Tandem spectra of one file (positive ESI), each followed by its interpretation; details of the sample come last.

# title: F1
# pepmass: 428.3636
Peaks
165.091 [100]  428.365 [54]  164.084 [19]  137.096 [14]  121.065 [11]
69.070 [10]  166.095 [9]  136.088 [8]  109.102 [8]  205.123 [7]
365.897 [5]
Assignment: Best ion formula, uncertain: C29H47O2+. What was isolated is the M+1 isotope of that ion. (p = 0.89). It comes off at 9.4 min.

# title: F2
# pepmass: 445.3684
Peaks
165.091 [100] [C10H13O2+]  69.070 [31] [C5H9+]  427.357 [23] [C29H47O2+]  205.123 [15] [C13H17O2+]  83.086 [13] [C6H11+]
55.055 [13] [C4H7+]  149.096 [11] [C10H13O+]  57.070 [10] [C4H9+]  81.070 [9] [C6H9+]  177.091 [8] [C11H13O2+]
97.101 [7] [C7H13+]  95.086 [7] [C7H11+]  191.107 [6] [C12H15O2+]  203.106 [6] [C13H15O2+]  137.097 [6] [C9H13O+]
109.101 [5] [C8H13+]  175.112 [5] [C12H15O+]  163.112 [5] [C11H15O+]  111.117 [5] [C8H15+]  71.086 [5] [C5H11+]
Assignment: Best ion formula, uncertain: C29H49O3+. A better scan would help confirm this. (p = 0.72). It comes off at 9.4 min.
Chance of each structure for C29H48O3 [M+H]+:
  Cc1c(C)c2c(c(C)c1O)CC(=O)C(C)(CCCC(C)CCCC(C)CCCC(C)C)O2: 0.08
  C=C(C)CCCC(C)CCCC(C)CCCC(C)(O)CCC1=C(C)C(=O)C(C)=C(C)C1=O: 0.05
  Cc1c(C)c2c(c(C)c1O)CCC(C)(CCCC(C)CCCC(C)CCC1OC1(C)C)O2 (in silico): 0.03
  not listed: 0.84

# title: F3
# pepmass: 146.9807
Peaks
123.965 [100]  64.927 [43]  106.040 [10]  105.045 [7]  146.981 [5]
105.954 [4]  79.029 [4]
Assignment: Likely magnesium adduct ion: MgC2H4N2O2Cl+. (p = 0.69). It comes off at 9.5 min.

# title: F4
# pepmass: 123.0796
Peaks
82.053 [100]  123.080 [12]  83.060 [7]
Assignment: Best ion formula, uncertain: C8H11O+. A better scan would help confirm this. Much of the strong signal is not assigned to this ion. It comes off at 9.6 min.

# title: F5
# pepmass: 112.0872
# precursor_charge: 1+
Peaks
112.087 [100] [precursor]  71.061 [16] [C3H7N2+]  70.065 [12] [C4H8N+]  95.061 [8] [C5H7N2+]  85.076 [7] [C4H9N2+]
68.050 [4] [C4H6N+]  83.061 [4] [C4H7N2+]  54.034 [3] [C3H4N+]  56.050 [2] [C3H6N+]  59.061 [2] [C2H7N2+]
69.045 [1] [C3H5N2+]  81.045 [1] [C4H5N2+]  58.066 [1] [C3H8N+]  97.063 [1]  96.081 [1]
97.076 [1]  55.055 [1] [C4H7+]
Assignment: Composition C5H10N3+; not identified further. A better scan would help confirm this. (p = 0.96). It comes off at 9.9 min.

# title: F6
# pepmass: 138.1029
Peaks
138.103 [100] [precursor]  56.050 [64] [C3H6N+]  97.076 [24] [C5H9N2+]  95.060 [16] [C5H7N2+]  121.077 [14] [C7H9N2+]
96.056 [13] [C4H6N3+]  97.040 [9]  81.045 [6] [C4H5N2+]  80.050 [6] [C5H6N+]  69.045 [6] [C3H5N2+]
83.061 [5] [C4H7N2+]  94.065 [5] [C6H8N+]  70.065 [4] [C4H8N+]  82.065 [4] [C5H8N+]  68.050 [3] [C4H6N+]
56.943 [3]  80.037 [3]  108.056 [3] [C5H6N3+]  70.029 [3]  111.056 [3]
Assignment: Composition C7H12N3+; not identified further. A better scan would help confirm this. (p = 0.98). It comes off at 9.7 min.

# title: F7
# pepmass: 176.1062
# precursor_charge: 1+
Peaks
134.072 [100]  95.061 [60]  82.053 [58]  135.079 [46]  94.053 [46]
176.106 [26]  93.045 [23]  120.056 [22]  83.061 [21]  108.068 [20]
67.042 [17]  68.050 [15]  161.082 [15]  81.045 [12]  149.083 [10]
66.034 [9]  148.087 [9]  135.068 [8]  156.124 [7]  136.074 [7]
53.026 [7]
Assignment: Best ion formula, uncertain: C11H14NO+. It comes off at 9.6 min.

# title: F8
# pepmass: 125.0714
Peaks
125.071 [100] [precursor]  83.061 [82] [C4H7N2+]  97.076 [24] [C5H9N2+]  82.065 [23] [C5H8N+]  56.050 [15] [C3H6N+]
108.081 [15]  84.064 [13]  84.081 [8]  70.065 [8] [C4H8N+]  107.061 [7] [C6H7N2+]
68.050 [6] [C4H6N+]  84.045 [6] [C4H6NO+]  80.050 [5] [C5H6N+]  79.882 [3]  54.034 [3] [C3H4N+]
Assignment: C6H9N2O+; most likely C6H8N2O as [M+H]+. No structure assigned. (p = 0.75). It comes off at 9.2 min.

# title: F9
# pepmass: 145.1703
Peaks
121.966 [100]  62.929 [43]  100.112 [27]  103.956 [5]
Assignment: C8H21N2+; most likely C8H20N2 as [M+H]+. No structure assigned. Much of the strong signal is not assigned to this ion. It comes off at 9.7 min.

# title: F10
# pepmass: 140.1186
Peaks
98.071 [100] [C4H8N3+]  122.071 [37]  58.065 [31] [C3H8N+]  58.029 [19]  71.060 [17] [C3H7N2+]
140.118 [13] [precursor]  83.060 [12] [C4H7N2+]  56.050 [11] [C3H6N+]  99.056 [10]  97.076 [9] [C5H9N2+]
70.065 [9] [C4H8N+]  81.045 [9] [C4H5N2+]  95.061 [9] [C5H7N2+]  82.065 [8] [C5H8N+]  57.045 [8] [C2H5N2+]
123.092 [8] [C7H11N2+]  108.068 [7]  68.050 [5] [C4H6N+]  116.972 [5]  72.045 [4]
Assignment: C7H14N3+; most likely C7H13N3 as [M+H]+. No structure assigned. (p = 0.88). It comes off at 9.5 min.

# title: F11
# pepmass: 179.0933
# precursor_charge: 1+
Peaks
137.082 [100] [C6H9N4+]  95.061 [32] [C5H7N2+]  179.093 [10] [precursor]  68.050 [9] [C4H6N+]  120.056 [8] [C6H6N3+]
56.013 [8] [C2H2NO+]  136.087 [6] [C7H10N3+]  97.040 [6] [C4H5N2O+]  110.072 [5] [C5H8N3+]  138.103 [4]
97.076 [4] [C5H9N2+]
Assignment: Composition C8H11N4O+; not identified further. A better scan would help confirm this. (p = 0.94). It comes off at 9.3 min.

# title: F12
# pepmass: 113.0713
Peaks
83.061 [100] [C4H7N2+]  96.081 [78]  70.065 [71] [C4H8N+]  113.071 [33] [precursor]  54.034 [16] [C3H4N+]
72.081 [15]  56.050 [11] [C3H6N+]  71.061 [10] [C3H7N2+]  58.065 [8] [C3H8N+]  95.061 [8] [C5H7N2+]
69.045 [7] [C3H5N2+]  85.076 [7] [C4H9N2+]  68.050 [6] [C4H6N+]  81.057 [5]
Assignment: Best ion formula, uncertain: C5H9N2O+. A better scan would help confirm this. (p = 0.83). It comes off at 9.5 min.

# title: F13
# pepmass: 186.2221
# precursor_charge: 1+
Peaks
186.222 [100] [precursor]  130.159 [22] [C8H20N+]  57.070 [10] [C4H9+]  74.097 [7] [C4H12N+]  119.976 [3]
121.966 [2]  118.968 [1]  89.918 [1]
Assignment: Best ion formula, uncertain: C12H28N+. A better scan would help confirm this. (p = 0.73). It comes off at 9.8 min.

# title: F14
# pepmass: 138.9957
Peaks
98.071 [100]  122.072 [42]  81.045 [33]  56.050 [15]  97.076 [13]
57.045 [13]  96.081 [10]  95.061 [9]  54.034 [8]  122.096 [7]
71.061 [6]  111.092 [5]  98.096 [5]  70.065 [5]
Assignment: Likely iron adduct ion: FeC4H7N2+. A better scan would help confirm this. (p = 0.86). It comes off at 9.7 min.

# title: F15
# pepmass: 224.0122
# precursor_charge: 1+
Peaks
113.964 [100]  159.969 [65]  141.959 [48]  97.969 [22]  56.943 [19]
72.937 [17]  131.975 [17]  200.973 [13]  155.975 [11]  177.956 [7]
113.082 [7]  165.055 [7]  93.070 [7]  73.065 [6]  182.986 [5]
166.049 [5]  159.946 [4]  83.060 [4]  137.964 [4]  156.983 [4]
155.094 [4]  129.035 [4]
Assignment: Reads as inorganic or metal-containing ion. (p = 0.80). It comes off at 9.7 min.

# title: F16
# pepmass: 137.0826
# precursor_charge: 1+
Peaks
96.056 [100] [C4H6N3+]  137.082 [73] [precursor]  55.029 [37] [C2H3N2+]  69.045 [29] [C3H5N2+]  110.072 [25] [C5H8N3+]
97.064 [24]  79.029 [19] [C4H3N2+]  95.060 [16] [C5H7N2+]  59.061 [14] [C2H7N2+]  83.060 [12] [C4H7N2+]
108.056 [9] [C5H6N3+]  120.056 [7] [C6H6N3+]  68.050 [6] [C4H6N+]  55.042 [6]  81.045 [5] [C4H5N2+]
54.034 [4] [C3H4N+]  56.037 [4]
Assignment: Composition C6H9N4+; not identified further. A better scan would help confirm this. (p = 0.94). It comes off at 9.6 min.

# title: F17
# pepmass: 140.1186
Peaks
98.071 [100] [C4H8N3+]  122.072 [40]  58.065 [29] [C3H8N+]  58.029 [18]  99.055 [14]
140.118 [13] [precursor]  71.060 [11] [C3H7N2+]  70.065 [9] [C4H8N+]  108.069 [9]  83.061 [9] [C4H7N2+]
97.076 [7] [C5H9N2+]  123.092 [7] [C7H11N2+]  81.045 [6] [C4H5N2+]  82.065 [6] [C5H8N+]  57.045 [6] [C2H5N2+]
99.092 [6] [C5H11N2+]  56.050 [5] [C3H6N+]  95.060 [5] [C5H7N2+]  72.045 [4]  116.972 [4]
Assignment: C7H14N3+; most likely C7H13N3 as [M+H]+. No structure assigned. (p = 0.88). It comes off at 10.0 min.

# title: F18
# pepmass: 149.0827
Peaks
67.029 [100] [C3H3N2+]  108.069 [21]  149.083 [20] [precursor]  122.071 [11] [C6H8N3+]  109.076 [7] [C6H9N2+]
108.056 [6] [C5H6N3+]
Assignment: Best ion formula, uncertain: C7H9N4+. A better scan would help confirm this. (p = 0.72). It comes off at 9.4 min.
Chance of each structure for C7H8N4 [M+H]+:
  (2,6-dimethylpyrimidin-4-yl)cyanamide, Cc1cc(NC#N)nc(C)n1: 0.25
  (4,6-Dimethylpyrimidin-2-yl)cyanamide, Cc1cc(C)nc(NC#N)n1: 0.18
  5,7-dimethyl-[1,2,4]triazolo[1,5-a]pyrimidine, Cc1cc(C)n2ncnc2n1: 0.04
  not listed: 0.53

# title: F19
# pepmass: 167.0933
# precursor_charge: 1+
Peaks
125.083 [100] [C5H9N4+]  167.092 [23] [precursor]  150.103 [22]  109.076 [14] [C6H9N2+]  59.061 [8] [C2H7N2+]
126.103 [8]  124.087 [6] [C6H10N3+]  111.092 [6] [C6H11N2+]  85.076 [5] [C4H9N2+]  83.061 [5] [C4H7N2+]
70.065 [4] [C4H8N+]
Assignment: C7H11N4O+; most likely C7H10N4O as [M+H]+. No structure assigned. Likely class: Organonitrogen compounds. (p = 0.90). It comes off at 9.8 min.
Chance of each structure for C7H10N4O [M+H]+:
  CC(=O)Nc1nc(C)nc(C)n1 (in silico): 0.09
  CC(=O)Nc1nnc(C)c(C)n1 (in silico): 0.05
  N-(4-amino-2-methylpyrimidin-5-yl)acetamide, CC(=O)Nc1cnc(C)nc1N: 0.04
  not listed: 0.82

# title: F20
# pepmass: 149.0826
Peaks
67.029 [100] [C3H3N2+]  108.069 [17]  149.082 [17] [precursor]  122.071 [10] [C6H8N3+]  108.056 [7] [C5H6N3+]
109.076 [5] [C6H9N2+]
Assignment: C7H9N4+; most likely C7H8N4 as [M+H]+. No structure assigned. A better scan would help confirm this. (p = 0.87). It comes off at 10.0 min.
Chance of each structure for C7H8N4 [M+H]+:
  (2,6-dimethylpyrimidin-4-yl)cyanamide, Cc1cc(NC#N)nc(C)n1: 0.35
  (4,6-Dimethylpyrimidin-2-yl)cyanamide, Cc1cc(C)nc(NC#N)n1: 0.25
  5,7-dimethyl-[1,2,4]triazolo[1,5-a]pyrimidine, Cc1cc(C)n2ncnc2n1: 0.05
  not listed: 0.35

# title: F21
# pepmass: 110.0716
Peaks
110.072 [100] [precursor]  87.004 [16]  69.045 [15] [C3H5N2+]  68.050 [5] [C4H6N+]  93.045 [5] [C5H5N2+]
68.077 [4]
Assignment: Composition C5H8N3+; not identified further. (p = 1.00). It comes off at 9.5 min.

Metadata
Species: Mus musculus
MS platform: Q Exactive
Project: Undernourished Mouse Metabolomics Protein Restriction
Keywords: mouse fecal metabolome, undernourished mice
